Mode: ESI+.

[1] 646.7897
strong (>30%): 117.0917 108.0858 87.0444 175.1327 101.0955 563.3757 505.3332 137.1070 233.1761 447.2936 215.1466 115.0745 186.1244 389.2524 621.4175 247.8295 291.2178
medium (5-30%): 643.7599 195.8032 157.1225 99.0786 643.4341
By mass alone: 157.1225 C9H17O2+, 137.1070 C8H13N2+, 117.0917 C6H13O2+, 87.0444 C4H7O2+. tR 9.4 min.

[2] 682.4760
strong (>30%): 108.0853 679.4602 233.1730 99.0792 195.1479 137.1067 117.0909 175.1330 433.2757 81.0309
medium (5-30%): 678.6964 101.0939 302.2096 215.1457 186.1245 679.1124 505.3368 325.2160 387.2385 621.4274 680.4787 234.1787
By mass alone: 137.1067 C8H13N2+, 117.0909 C6H13O2+. tR 9.4 min.

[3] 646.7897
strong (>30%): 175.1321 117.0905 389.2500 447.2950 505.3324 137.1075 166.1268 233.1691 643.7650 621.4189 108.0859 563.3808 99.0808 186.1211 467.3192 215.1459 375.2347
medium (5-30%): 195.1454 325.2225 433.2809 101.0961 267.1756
By mass alone: 137.1075 C8H13N2+, 101.0961 C6H13O+, 99.0808 C6H11O+. tR 9.4 min.

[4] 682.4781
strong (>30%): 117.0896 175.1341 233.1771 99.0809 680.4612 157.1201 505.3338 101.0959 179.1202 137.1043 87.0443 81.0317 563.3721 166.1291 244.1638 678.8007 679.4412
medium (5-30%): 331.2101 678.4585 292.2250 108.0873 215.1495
By mass alone: 101.0959 C6H13O+, 99.0809 C6H11O+, 87.0443 C4H7O2+. tR 9.3 min.

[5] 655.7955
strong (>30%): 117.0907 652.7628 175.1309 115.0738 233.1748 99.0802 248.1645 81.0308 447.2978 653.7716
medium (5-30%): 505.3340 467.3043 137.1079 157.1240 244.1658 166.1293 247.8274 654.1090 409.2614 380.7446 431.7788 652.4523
By mass alone: 137.1079 C8H13N2+, 99.0802 C6H11O+. tR 9.2 min.

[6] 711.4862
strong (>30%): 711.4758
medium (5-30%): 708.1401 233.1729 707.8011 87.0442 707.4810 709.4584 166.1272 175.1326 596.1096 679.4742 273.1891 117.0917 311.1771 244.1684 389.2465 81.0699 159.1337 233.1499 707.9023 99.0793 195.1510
By mass alone: 117.0917 C6H13O2+, 87.0442 C4H7O2+, 81.0699 C6H9+. tR 9.3 min.

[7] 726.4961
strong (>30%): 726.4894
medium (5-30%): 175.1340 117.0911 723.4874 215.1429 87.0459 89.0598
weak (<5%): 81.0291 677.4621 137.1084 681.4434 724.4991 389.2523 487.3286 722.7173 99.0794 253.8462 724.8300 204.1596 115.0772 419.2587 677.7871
By mass alone: 117.0911 C6H13O2+, 89.0598 C4H9O2+. tR 9.2 min.

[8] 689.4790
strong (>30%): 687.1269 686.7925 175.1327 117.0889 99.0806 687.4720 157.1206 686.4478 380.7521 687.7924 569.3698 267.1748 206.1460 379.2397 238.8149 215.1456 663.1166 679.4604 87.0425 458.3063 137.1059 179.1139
By mass alone: 99.0806 C6H11O+. tR 9.3 min.

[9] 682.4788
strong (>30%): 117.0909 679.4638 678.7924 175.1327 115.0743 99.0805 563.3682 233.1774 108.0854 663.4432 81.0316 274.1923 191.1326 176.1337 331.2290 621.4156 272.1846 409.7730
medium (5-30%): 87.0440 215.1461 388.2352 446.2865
By mass alone: 117.0909 C6H13O2+, 99.0805 C6H11O+, 87.0440 C4H7O2+. tR 9.3 min.

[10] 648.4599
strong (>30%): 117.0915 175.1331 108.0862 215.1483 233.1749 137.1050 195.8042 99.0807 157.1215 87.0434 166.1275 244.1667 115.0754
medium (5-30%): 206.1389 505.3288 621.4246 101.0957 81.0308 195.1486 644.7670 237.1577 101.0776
By mass alone: 117.0915 C6H13O2+, 115.0754 C6H11O2+, 99.0807 C6H11O+, 87.0434 C4H7O2+. tR 9.2 min.

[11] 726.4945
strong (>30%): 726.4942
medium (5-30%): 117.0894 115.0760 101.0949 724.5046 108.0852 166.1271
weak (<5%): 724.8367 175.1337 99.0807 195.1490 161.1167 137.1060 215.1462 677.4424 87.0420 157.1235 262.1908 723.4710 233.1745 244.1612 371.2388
By mass alone: 115.0760 C6H11O2+, 99.0807 C6H11O+. tR 9.3 min.

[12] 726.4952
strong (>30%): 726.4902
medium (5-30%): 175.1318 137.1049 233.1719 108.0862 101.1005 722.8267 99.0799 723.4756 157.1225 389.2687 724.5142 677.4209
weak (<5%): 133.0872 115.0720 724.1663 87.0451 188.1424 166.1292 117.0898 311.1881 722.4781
By mass alone: 157.1225 C9H17O2+. tR 9.2 min.

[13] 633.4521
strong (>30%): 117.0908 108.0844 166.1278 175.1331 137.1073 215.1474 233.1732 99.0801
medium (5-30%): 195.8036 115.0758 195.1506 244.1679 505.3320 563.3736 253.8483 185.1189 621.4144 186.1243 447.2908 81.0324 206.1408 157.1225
By mass alone: 157.1225 C9H17O2+, 137.1073 C8H13N2+, 117.0908 C6H13O2+, 115.0758 C6H11O2+. tR 9.3 min.

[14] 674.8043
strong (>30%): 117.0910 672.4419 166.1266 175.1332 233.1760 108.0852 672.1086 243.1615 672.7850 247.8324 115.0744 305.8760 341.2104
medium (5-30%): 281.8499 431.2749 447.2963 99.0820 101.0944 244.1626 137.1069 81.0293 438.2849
By mass alone: 137.1069 C8H13N2+, 117.0910 C6H13O2+. tR 9.4 min.

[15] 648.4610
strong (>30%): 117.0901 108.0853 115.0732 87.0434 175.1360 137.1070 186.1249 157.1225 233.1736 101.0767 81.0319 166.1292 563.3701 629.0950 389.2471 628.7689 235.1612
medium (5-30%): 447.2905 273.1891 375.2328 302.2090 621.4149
By mass alone: 157.1225 C9H17O2+, 137.1070 C8H13N2+, 87.0434 C4H7O2+. tR 9.2 min.

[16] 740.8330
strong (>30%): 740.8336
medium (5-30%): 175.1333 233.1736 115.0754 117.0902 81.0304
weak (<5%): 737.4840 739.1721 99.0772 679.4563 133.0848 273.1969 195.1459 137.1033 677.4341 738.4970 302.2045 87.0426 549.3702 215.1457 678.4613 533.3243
By mass alone: 115.0754 C6H11O2+. tR 9.3 min.

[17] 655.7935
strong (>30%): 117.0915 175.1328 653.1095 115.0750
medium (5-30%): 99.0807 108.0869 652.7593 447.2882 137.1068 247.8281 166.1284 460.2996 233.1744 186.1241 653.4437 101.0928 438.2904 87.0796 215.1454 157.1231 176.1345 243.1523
By mass alone: 137.1068 C8H13N2+, 117.0915 C6H13O2+, 99.0807 C6H11O+. tR 9.2 min.

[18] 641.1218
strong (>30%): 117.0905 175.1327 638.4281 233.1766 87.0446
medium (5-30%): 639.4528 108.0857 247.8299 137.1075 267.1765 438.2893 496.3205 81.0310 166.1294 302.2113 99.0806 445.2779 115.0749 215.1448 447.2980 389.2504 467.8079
By mass alone: 137.1075 C8H13N2+, 99.0806 C6H11O+, 87.0446 C4H7O2+. tR 9.3 min.

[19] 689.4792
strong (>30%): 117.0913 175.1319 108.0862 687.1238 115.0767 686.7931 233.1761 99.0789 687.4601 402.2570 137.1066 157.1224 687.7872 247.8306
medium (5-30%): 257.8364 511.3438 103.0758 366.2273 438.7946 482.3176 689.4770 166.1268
By mass alone: 157.1224 C9H17O2+, 137.1066 C8H13N2+, 117.0913 C6H13O2+, 103.0758 C5H11O2+. tR 9.4 min.

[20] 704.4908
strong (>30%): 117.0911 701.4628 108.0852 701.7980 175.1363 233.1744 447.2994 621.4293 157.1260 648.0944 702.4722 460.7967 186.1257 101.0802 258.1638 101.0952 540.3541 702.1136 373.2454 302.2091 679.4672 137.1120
By mass alone: 117.0911 C6H13O2+. tR 9.3 min.

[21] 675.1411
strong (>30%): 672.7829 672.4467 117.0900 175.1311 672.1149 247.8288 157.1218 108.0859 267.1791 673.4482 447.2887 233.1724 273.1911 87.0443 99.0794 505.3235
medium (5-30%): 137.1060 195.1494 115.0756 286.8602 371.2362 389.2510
By mass alone: 115.0756 C6H11O2+, 87.0443 C4H7O2+. tR 9.4 min.

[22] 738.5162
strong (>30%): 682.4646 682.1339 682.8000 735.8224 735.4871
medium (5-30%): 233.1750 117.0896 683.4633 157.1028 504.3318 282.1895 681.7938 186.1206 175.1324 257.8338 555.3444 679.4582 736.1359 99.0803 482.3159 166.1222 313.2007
By mass alone: 99.0803 C6H11O+. tR 9.5 min.
